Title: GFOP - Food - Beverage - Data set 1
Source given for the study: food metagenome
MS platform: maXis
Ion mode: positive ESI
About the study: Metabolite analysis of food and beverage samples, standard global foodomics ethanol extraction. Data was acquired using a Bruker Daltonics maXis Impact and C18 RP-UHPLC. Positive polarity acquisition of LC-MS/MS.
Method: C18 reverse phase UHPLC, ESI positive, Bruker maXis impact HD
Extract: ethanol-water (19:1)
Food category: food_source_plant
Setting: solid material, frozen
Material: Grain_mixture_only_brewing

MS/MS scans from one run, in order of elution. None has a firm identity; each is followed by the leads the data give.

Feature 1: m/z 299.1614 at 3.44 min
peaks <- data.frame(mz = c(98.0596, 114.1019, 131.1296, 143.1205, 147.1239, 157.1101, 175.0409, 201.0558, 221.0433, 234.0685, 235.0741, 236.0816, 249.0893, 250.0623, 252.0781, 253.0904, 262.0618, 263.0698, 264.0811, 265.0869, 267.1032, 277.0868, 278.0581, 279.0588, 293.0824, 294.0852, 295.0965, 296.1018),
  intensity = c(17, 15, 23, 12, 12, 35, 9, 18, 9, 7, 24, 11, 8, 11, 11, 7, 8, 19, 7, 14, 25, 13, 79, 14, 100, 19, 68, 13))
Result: Fragments with one fitting formula: 147.1239 C5H15N4O+, 131.1296 C5H15N4+. Formula: undetermined. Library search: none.

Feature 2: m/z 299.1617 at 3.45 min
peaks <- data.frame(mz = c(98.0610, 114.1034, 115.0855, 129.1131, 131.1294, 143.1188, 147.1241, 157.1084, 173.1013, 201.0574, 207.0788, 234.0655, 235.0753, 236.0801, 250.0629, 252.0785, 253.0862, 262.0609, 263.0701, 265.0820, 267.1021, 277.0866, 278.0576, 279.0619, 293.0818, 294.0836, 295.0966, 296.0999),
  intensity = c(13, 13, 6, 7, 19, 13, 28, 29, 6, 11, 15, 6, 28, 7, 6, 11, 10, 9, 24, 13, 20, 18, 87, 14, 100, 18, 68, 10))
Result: Fragments with one fitting formula: 157.1084 C6H13N4O+, 147.1241 C5H15N4O+, 143.1188 C7H15N2O+, 131.1294 C5H15N4+, 129.1131 C5H13N4+. Formula: undetermined. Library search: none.

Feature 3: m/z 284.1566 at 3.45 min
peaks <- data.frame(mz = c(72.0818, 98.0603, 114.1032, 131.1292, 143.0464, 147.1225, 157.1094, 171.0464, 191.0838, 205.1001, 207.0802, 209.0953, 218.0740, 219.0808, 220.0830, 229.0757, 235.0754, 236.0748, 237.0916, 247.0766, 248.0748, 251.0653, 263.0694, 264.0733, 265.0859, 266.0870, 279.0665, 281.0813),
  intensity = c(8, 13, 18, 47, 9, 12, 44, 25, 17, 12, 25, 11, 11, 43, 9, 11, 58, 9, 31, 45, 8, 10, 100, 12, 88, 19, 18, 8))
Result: Fragments with one fitting formula: 98.0603 C5H8NO+. Formula: undetermined. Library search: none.

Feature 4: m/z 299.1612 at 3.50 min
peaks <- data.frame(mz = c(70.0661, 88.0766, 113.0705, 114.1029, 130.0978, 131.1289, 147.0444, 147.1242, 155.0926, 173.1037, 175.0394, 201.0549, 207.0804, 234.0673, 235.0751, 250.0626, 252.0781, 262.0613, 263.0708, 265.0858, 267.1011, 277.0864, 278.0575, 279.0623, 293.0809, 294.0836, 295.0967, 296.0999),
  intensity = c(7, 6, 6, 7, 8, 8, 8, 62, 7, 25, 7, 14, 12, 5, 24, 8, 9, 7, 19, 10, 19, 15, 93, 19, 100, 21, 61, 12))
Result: Fragments with one fitting formula: 147.1242 C5H15N4O+, 131.1289 C5H15N4+, 130.0978 C5H12N3O+, 114.1029 C5H12N3+, 113.0705 C5H9N2O+. Formula: undetermined. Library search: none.

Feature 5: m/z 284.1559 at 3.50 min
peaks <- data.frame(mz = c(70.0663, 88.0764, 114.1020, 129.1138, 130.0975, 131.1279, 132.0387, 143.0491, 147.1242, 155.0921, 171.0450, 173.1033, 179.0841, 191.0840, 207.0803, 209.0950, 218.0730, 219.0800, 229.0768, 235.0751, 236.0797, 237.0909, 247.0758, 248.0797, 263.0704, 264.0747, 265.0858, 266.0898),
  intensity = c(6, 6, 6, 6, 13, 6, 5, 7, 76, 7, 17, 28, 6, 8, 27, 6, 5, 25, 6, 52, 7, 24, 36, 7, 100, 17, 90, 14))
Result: Fragments with one fitting formula: 147.1242 C5H15N4O+, 130.0975 C5H12N3O+, 129.1138 C5H13N4+, 114.1020 C5H12N3+. Formula: undetermined. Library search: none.

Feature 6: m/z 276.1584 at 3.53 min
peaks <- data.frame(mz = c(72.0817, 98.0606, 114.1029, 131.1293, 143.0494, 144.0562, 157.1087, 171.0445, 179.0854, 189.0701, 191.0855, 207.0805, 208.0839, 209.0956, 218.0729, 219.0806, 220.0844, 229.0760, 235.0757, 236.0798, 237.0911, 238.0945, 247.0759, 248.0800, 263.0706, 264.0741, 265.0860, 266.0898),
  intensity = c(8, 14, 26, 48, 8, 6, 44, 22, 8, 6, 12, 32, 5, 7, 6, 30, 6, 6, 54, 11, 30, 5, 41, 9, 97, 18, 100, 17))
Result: Fragments with one fitting formula: 157.1087 C6H13N4O+, 131.1293 C5H15N4+, 114.1029 C5H12N3+, 98.0606 C5H8NO+. Formula: undetermined. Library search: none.

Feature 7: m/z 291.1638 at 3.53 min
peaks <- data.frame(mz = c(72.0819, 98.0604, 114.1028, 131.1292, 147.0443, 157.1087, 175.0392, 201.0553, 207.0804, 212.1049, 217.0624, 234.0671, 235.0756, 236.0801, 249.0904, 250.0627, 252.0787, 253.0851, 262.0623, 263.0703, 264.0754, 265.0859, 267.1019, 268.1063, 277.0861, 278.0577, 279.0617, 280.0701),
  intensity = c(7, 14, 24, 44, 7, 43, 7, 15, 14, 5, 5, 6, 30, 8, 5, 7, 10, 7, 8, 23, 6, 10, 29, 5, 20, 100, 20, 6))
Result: Fragments with one fitting formula: 131.1292 C5H15N4+, 114.1028 C5H12N3+. Formula: undetermined. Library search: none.

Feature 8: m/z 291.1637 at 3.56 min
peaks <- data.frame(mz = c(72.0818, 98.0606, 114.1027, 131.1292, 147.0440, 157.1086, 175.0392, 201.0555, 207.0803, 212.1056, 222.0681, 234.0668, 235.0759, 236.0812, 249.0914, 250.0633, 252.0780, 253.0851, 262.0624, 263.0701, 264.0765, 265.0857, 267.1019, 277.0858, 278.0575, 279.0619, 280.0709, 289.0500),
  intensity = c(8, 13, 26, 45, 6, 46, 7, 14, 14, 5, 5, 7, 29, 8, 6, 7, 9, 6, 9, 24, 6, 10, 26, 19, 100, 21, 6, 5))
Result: Fragments with one fitting formula: 131.1292 C5H15N4+, 114.1027 C5H12N3+. Formula: undetermined. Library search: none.

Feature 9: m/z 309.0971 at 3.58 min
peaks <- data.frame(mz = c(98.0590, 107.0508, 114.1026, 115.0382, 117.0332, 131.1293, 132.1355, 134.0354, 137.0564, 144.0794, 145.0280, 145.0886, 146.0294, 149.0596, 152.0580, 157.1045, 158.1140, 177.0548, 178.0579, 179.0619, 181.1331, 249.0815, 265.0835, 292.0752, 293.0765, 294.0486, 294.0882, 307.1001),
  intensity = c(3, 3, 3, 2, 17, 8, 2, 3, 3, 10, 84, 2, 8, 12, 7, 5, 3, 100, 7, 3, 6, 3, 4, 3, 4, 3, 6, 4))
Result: Neutral losses: C5H8O4 to 177.0548. Fragments with one fitting formula: 131.1293 C5H15N4+. Formula: undetermined. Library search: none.

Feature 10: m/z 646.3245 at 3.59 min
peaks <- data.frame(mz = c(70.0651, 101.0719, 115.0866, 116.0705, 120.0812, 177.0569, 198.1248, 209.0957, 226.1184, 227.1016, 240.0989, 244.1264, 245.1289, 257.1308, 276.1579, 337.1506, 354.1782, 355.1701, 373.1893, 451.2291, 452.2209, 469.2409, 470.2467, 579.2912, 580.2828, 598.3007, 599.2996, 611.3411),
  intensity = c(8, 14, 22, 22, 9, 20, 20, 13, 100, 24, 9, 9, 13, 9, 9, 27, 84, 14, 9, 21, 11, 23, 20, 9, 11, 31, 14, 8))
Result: Fragments with one fitting formula: 120.0812 C8H10N+, 116.0705 C5H10NO2+, 115.0866 C5H11N2O+, 70.0651 C4H8N+. Formula: undetermined. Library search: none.

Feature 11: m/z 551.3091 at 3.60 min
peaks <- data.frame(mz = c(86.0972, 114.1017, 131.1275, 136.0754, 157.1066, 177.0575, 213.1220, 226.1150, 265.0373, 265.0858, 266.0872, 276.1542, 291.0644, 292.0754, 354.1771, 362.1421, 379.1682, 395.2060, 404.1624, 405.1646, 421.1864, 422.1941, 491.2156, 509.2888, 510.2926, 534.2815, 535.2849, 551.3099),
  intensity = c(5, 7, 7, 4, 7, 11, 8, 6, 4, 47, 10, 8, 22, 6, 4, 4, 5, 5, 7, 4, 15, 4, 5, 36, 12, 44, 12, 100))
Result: Tentatively Hordatine A, NC(N)=NCCCCNC(=O)C=Cc1ccc2c(c1)C(C(=O)NCCCCN=C(N)N)C(c1ccc(O)cc1)O2 (C28H38N8O4, [M+H]+). Likely class: 2-arylbenzofuran flavonoids.
Ranked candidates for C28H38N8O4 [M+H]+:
- Hordatine A, NC(N)=NCCCCNC(=O)C=Cc1ccc2c(c1)C(C(=O)NCCCCN=C(N)N)C(c1ccc(O)cc1)O2 (0.64)
- NNC=NCCCCNC(=O)C=Cc1ccc2c(c1)C(C(=O)NCCCCN=CNN)C(c1ccc(O)cc1)O2 (0.04)
- something else (0.32)
Annotated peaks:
- 551.3099: C28H39N8O4+ precursor
- 534.2815: C28H36N7O4+ (NH3 lost)
- 509.2888: C27H37N6O4+ (CH2N2 lost)
- 422.1941: C21H24N7O3+
- 404.1624: C23H22N3O4+
- 395.2060: C20H25N7O2+•
- 265.0858: C17H13O3+
- 213.1220: C8H15N5O2+•
- 177.0575: C13H7N+•
- 136.0754: C8H10NO+
- 86.0972: C5H12N+

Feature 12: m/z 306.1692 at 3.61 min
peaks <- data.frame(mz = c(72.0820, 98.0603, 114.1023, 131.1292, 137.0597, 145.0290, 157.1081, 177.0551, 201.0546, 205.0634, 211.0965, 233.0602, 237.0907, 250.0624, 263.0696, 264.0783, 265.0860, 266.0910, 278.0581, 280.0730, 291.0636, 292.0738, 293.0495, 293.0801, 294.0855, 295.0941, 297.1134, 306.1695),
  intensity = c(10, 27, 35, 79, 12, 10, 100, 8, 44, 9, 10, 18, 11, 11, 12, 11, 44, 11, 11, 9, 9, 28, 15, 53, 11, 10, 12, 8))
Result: Best ion formula, uncertain: C15H25NNaO4+. This ion alone may not settle the call. Some main peaks are unassigned, so the spectrum may be mixed.

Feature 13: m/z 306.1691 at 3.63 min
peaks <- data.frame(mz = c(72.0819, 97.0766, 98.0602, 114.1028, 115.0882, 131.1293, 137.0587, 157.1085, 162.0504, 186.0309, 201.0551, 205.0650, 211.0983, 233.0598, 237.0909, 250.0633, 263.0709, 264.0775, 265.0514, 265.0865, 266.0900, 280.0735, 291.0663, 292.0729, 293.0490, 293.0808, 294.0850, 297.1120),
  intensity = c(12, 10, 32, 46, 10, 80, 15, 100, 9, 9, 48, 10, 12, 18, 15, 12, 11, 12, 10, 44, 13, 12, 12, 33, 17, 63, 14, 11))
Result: Best ion formula, uncertain: C15H25NNaO4+. This ion alone may not settle the call. Some main peaks are unassigned, so the spectrum may be mixed.

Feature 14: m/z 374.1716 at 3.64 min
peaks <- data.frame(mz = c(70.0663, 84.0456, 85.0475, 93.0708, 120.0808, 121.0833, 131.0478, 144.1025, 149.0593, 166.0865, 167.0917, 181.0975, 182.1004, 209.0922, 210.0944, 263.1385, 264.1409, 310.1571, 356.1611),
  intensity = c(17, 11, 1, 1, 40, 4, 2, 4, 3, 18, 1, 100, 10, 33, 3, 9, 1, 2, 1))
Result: Likely formula C19H23N3O5 ([M+H]+, ion C19H24N3O5+).
Ranked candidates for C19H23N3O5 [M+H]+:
- O=C1CCC(C(=O)N2CCCC2C(=O)NC(Cc2ccccc2)C(=O)O)N1 (in silico) (0.12)
- O=C1CCC(C(=O)NC(Cc2ccccc2)C(=O)N2CCCC2C(=O)O)N1 (0.05)
- something else (0.83)
Annotated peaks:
- 263.1385: C14H19N2O3+
- 209.0922: C10H13N2O3+
- 181.0975: C9H13N2O2+
- 166.0865: C9H12NO2+
- 120.0808: C8H10N+

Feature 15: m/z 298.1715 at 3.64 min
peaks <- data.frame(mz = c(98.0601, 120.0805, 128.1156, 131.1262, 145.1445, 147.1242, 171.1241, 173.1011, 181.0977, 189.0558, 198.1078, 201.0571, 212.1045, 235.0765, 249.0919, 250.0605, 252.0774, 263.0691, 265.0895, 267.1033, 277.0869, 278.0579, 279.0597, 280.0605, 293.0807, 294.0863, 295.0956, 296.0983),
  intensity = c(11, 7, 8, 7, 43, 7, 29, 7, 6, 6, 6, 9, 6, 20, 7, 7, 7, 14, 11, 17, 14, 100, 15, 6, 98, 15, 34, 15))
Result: Fragments with one fitting formula: 171.1241 C7H15N4O+, 147.1242 C5H15N4O+, 98.0601 C5H8NO+. Formula: undetermined. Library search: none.

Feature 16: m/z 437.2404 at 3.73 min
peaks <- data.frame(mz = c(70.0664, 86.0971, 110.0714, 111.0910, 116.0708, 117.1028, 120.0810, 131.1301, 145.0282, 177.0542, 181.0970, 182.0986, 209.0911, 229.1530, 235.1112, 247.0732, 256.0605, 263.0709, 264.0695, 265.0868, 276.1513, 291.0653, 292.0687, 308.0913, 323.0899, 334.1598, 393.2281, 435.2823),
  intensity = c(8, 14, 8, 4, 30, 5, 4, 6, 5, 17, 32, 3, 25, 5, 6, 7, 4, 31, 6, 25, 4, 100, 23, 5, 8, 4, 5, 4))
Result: Best ion formula, uncertain: C21H33N4O6+. This scan alone may not settle the call. Some main peaks are unassigned, so the spectrum may be mixed.

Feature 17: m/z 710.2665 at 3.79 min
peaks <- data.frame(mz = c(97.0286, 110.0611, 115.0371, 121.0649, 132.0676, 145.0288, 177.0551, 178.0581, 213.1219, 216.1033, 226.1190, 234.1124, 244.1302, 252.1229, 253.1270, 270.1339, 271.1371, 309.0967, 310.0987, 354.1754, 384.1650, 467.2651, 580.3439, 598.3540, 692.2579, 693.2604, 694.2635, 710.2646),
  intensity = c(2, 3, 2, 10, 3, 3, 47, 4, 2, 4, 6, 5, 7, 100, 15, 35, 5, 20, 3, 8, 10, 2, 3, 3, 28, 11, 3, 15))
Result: Likely formula C33H43NO16 ([M+H]+, ion C33H44NO16+).
Annotated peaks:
- 710.2646: C33H44NO16+ precursor
- 692.2579: C33H42NO15+ (H2O lost)
- 384.1650: C18H26NO8+
- 354.1754: C14H28NO9+
- 309.0967: C15H17O7+
- 270.1339: C13H20NO5+
- 252.1229: C13H18NO4+
- 234.1124: C13H16NO3+
- 177.0551: C10H9O3+
- 121.0649: C8H9O+

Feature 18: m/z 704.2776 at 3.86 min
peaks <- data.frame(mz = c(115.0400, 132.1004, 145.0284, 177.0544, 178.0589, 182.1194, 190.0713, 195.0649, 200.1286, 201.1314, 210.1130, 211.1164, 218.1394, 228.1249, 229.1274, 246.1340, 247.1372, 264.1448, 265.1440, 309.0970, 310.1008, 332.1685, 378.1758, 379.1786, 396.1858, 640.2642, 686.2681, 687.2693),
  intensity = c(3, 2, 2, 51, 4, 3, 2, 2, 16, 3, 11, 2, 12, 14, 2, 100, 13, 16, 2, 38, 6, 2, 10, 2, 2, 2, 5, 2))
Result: Likely formula C31H45NO17 ([M+H]+, ion C31H46NO17+).
Annotated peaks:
- 686.2681: C31H44NO16+ (H2O lost)
- 378.1758: C16H28NO9+
- 309.0970: C15H17O7+
- 264.1448: C11H22NO6+
- 246.1340: C11H20NO5+
- 218.1394: C10H20NO4+
- 210.1130: C11H16NO3+
- 200.1286: C10H18NO3+
- 177.0544: C10H9O3+

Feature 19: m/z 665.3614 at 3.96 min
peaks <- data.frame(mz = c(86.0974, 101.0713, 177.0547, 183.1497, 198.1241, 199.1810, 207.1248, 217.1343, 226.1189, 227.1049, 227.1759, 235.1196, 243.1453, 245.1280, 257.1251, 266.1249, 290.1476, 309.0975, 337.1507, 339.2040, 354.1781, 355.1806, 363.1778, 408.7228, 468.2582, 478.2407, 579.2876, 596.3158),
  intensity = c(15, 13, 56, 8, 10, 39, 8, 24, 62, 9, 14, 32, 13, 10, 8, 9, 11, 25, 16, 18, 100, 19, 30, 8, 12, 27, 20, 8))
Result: Fragments with one fitting formula: 101.0713 C4H9N2O+. Formula: undetermined. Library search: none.
